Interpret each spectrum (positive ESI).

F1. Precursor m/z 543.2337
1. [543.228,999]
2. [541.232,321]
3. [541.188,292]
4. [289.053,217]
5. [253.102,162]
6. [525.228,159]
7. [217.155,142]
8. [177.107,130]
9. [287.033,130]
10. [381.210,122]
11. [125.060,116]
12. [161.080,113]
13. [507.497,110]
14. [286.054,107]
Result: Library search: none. No formula scored well. Observed at 2.4 min.

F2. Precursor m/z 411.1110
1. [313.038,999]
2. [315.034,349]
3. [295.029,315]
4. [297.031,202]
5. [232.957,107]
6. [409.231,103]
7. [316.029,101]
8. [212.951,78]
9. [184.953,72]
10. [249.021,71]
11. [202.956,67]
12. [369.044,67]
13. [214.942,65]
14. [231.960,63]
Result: Tentatively spirodiclofen, CCC(C)(C)C(=O)OC1=C(c2ccc(Cl)cc2Cl)C(=O)OC12CCCCC2 (C21H24Cl2O4, [M+H]+). Likely class: Benzene and substituted derivatives. (p = 0.58). Observed at 9.3 min.
Chance of each structure for C21H24Cl2O4 [M+H]+: spirodiclofen, CCC(C)(C)C(=O)OC1=C(c2ccc(Cl)cc2Cl)C(=O)OC12CCCCC2 (0.58); CCC(C)(C)C(=O)OC1=C(c2ccc(Cl)cc2Cl)C(=O)C2(CCCCC2)O1 (0.10); CC(C)(C)CC(=O)OC1=C(c2ccc(Cl)cc2Cl)C(=O)OC12CCCCC2 (0.08); something else (0.24)
Fragment ions: 315.034 = C18H13Cl2O+ (C3H12O3 lost); 313.038 = C15H15Cl2O3+ (C6H10O lost); 295.029 = C15H13Cl2O2+; 249.021 = C14H11Cl2+; 212.951 = C9H3Cl2O2+; 184.953 = C8H3Cl2O+

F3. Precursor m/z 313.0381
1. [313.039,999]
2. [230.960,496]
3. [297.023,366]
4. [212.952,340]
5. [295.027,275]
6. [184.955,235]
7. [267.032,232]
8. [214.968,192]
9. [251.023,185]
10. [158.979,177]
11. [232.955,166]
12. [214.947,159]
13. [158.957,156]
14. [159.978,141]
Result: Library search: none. Candidate ion formulas, none certain: C13H14ClN2O3S+ 0.21. Mass differences fit H2O to 295.027, CH2O2 to 267.032. Observed at 5.7 min.

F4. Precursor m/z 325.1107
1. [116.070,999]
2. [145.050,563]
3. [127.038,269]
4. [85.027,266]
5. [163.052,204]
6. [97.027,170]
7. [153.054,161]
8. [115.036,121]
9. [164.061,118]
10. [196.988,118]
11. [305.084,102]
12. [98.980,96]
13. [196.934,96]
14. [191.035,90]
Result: The ion is C12H21O10+. A better scan would help confirm this. Some main peaks are unassigned, so the spectrum may be mixed. Observed at 0.3 min.

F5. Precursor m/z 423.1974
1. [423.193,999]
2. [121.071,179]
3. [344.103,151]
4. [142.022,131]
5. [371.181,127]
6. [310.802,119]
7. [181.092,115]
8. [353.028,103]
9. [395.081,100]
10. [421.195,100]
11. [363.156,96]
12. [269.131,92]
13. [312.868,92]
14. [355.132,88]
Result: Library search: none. No formula scored well. Mass differences fit C5H8 to 355.132. Observed at 6.5 min.

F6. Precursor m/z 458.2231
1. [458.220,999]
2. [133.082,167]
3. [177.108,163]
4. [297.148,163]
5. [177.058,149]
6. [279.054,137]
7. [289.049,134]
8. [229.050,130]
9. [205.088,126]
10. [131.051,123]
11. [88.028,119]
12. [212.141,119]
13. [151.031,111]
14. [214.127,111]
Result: Ion formula probably C18H36NO12+. This ion alone may not settle the call. Observed at 1.7 min.

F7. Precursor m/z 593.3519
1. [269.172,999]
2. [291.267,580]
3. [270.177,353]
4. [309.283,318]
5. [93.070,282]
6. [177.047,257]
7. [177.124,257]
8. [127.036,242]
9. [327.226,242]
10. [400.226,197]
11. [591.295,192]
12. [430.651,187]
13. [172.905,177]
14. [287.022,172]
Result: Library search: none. No formula scored well. Low-mass fragments fit 93.070 C7H9+. Observed at 4.2 min.

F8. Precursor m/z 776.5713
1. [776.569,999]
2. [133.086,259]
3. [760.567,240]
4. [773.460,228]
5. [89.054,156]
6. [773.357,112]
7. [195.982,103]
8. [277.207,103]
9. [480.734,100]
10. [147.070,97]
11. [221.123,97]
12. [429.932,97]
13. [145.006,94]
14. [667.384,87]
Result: Ion formula probably C38H82NO14+. A better scan would help confirm this. Observed at 8.4 min.

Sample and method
Sample origin: Citrus sinensis
Acquired on: maXis 4G
Material: leaf
Extract: ethanol (100%)
Data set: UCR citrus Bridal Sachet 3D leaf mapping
Tags: citrus, orange, HLB, greening, leaf
